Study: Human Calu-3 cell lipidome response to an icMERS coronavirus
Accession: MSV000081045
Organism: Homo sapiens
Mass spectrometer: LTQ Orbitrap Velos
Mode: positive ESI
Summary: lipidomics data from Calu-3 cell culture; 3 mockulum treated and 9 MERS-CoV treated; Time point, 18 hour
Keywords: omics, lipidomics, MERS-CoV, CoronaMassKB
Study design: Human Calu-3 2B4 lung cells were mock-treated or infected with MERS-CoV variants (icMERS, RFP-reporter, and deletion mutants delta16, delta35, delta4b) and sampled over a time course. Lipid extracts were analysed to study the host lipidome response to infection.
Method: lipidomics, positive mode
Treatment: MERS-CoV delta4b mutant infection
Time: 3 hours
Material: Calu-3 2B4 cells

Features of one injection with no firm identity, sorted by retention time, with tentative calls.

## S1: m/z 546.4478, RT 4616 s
strong (>30%): 100.1116 [C6H14N+]
medium (5-30%): 98.9405 133.0857 165.0933 177.1117 287.0614 291.2313 [C19H31O2+] 362.1086 528.4267 546.4484 [precursor]
weak (<5%): 124.0044
-> Best ion formula, uncertain: C34H60NO4+. This scan alone may not settle the call.

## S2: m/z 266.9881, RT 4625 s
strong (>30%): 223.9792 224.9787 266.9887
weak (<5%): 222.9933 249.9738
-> Likely inorganic or metal-containing ion.

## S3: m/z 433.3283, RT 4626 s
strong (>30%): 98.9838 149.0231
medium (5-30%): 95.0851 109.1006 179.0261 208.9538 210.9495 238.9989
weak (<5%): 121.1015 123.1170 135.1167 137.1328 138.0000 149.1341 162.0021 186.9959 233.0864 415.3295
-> Best ion formula, uncertain: C27H45O4+.

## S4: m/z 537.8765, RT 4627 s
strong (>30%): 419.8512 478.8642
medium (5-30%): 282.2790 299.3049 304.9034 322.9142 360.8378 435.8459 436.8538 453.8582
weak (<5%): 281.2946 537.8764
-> Likely inorganic or metal-containing ion.

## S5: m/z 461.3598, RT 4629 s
strong (>30%): 149.0231 [C8H5O3+]
medium (5-30%): 109.1006 [C8H13+] 123.1177 138.0000 179.0270 181.0827 195.0997 222.9771 255.1198 401.2565 403.2223 461.3539
weak (<5%): 100.1128 205.2149 267.1662 329.1897 376.8382 443.3915
-> Best ion formula, uncertain: C29H49O4+. This scan alone may not settle the call.
Chance of each structure for C29H48O4 [M+H]+: 1-O-decyl 2-O-undecyl benzene-1,2-dicarboxylate, CCCCCCCCCCCOC(=O)c1ccccc1C(=O)OCCCCCCCCCC, p=0.09 | 1-O-decyl 2-O-(9-methyldecyl) benzene-1,2-dicarboxylate, CCCCCCCCCCOC(=O)c1ccccc1C(=O)OCCCCCCCCC(C)C, p=0.04 | 2-O-heptan-2-yl 1-O-tetradecyl benzene-1,2-dicarboxylate, CCCCCCCCCCCCCCOC(=O)c1ccccc1C(=O)OC(C)CCCCC, p=0.03 | not listed, p=0.84

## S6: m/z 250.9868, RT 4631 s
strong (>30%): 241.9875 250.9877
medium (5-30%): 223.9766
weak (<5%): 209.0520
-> Likely inorganic or metal-containing ion.

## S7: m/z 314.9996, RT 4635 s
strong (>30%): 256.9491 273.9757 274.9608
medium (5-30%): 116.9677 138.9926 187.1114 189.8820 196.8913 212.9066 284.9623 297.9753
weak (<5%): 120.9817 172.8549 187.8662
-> Likely inorganic or metal-containing ion.

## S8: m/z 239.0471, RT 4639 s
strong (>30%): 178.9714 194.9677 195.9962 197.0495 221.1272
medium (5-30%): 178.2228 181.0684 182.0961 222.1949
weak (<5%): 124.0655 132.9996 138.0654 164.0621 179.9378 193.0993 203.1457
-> Likely inorganic or metal-containing ion. This scan alone may not settle the call.

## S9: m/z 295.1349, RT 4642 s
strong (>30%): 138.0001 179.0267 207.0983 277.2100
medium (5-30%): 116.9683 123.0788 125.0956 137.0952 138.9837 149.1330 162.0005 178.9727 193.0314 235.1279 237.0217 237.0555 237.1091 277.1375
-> Low-mass fragments fit 149.1330 C11H17+. Formula: undetermined. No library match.

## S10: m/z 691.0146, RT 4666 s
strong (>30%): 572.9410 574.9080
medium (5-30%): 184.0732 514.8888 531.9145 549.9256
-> Likely inorganic or metal-containing ion.

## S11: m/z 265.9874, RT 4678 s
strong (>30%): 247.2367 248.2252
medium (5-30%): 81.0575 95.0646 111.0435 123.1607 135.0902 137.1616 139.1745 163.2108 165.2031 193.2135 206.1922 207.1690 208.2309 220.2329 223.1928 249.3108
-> Likely inorganic or metal-containing ion. This scan alone may not settle the call.

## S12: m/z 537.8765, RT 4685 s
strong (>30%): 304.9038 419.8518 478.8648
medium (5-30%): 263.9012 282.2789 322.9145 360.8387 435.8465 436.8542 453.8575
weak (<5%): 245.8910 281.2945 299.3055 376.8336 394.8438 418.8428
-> Likely inorganic or metal-containing ion.

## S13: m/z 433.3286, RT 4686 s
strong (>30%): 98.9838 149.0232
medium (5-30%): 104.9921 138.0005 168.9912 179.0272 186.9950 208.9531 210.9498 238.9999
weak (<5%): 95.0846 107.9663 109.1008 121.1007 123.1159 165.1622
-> Best ion formula, uncertain: C27H45O4+. This scan alone may not settle the call.

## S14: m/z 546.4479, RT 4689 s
strong (>30%): 100.1118 [C6H14N+]
medium (5-30%): 109.0999 133.0861 138.9984 165.0910 [C10H13O2+] 177.1120 179.0354 206.9584 247.2060 [C17H27O+] 291.2314 [C19H31O2+] 479.0796 531.6638
weak (<5%): 111.0113 226.2466 278.7261 281.2726 313.9620 372.9665
-> Best ion formula, uncertain: C34H60NO4+. This scan alone may not settle the call.

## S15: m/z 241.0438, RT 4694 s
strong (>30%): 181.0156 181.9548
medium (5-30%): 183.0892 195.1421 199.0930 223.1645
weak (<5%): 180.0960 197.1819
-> Likely inorganic or metal-containing ion. This scan alone may not settle the call.

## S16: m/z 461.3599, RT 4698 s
strong (>30%): 149.0232 [C8H5O3+]
medium (5-30%): 95.0850 [C7H11+] 136.1224 138.0011 179.0270 181.0842 195.0988 222.9774 238.9971 255.1201 269.1341 401.2502
weak (<5%): 121.8774 123.1179 269.1734 371.3046 373.3379 387.2213
-> C29H49O4+; most likely C29H48O4 as [M+H]+. No structure assigned. This scan alone may not settle the call.
Chance of each structure for C29H48O4 [M+H]+: 1-O-decyl 2-O-undecyl benzene-1,2-dicarboxylate, CCCCCCCCCCCOC(=O)c1ccccc1C(=O)OCCCCCCCCCC, p=0.12 | 2-henicosoxycarbonylbenzoic acid, CCCCCCCCCCCCCCCCCCCCCOC(=O)c1ccccc1C(=O)O, p=0.04 | 1-O-octyl 2-O-tridecyl benzene-1,2-dicarboxylate, CCCCCCCCCCCCCOC(=O)c1ccccc1C(=O)OCCCCCCCC, p=0.03 | not listed, p=0.81

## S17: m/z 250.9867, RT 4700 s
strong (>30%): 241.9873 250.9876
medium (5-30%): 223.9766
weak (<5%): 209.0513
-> Likely inorganic or metal-containing ion.

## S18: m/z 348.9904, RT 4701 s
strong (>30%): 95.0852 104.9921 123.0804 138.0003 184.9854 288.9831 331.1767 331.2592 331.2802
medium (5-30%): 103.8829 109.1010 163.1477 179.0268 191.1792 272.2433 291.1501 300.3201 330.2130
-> Low-mass fragments fit 123.0804 C8H11O+, 109.1010 C8H13+, 95.0852 C7H11+. Formula: undetermined. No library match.

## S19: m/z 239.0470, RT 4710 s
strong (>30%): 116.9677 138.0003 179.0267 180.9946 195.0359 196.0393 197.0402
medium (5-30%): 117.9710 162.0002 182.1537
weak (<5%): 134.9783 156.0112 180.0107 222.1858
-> Likely inorganic or metal-containing ion. This scan alone may not settle the call.

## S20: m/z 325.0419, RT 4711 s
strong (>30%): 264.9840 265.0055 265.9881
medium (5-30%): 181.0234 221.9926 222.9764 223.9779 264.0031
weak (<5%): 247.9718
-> Probably not a sample metabolite as such: calcium adduct ion, CaC16H15NO2S+.

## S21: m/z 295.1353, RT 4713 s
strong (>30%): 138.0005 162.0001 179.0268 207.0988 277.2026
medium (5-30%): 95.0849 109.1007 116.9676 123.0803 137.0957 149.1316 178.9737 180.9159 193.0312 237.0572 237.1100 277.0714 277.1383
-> Low-mass fragments fit 149.1316 C11H17+, 123.0803 C8H11O+, 109.1007 C8H13+, 95.0849 C7H11+. Formula: undetermined. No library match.

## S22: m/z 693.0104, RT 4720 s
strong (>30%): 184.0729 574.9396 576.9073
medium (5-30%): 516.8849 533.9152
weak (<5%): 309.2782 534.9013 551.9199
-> Likely inorganic or metal-containing ion.

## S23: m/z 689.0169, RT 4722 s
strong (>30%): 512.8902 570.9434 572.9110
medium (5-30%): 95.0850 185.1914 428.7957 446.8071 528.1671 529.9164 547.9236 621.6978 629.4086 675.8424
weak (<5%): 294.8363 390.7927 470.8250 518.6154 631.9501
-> Likely inorganic or metal-containing ion.

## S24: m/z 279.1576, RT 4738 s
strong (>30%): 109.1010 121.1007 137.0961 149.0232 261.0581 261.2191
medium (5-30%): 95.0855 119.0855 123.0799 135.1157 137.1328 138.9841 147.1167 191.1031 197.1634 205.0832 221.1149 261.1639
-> Precursor loses C5H8O4 to 147.1167. Low-mass fragments fit 147.1167 C11H15+, 137.1328 C10H17+, 137.0961 C9H13O+, 121.1007 C9H13+, 119.0855 C9H11+, 109.1010 C8H13+, 95.0855 C7H11+. Formula: undetermined. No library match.

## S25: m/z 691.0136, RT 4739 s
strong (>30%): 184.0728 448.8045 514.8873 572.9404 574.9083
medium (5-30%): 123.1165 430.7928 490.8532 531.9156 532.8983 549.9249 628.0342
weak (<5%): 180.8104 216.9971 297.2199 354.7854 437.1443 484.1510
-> Likely inorganic or metal-containing ion.
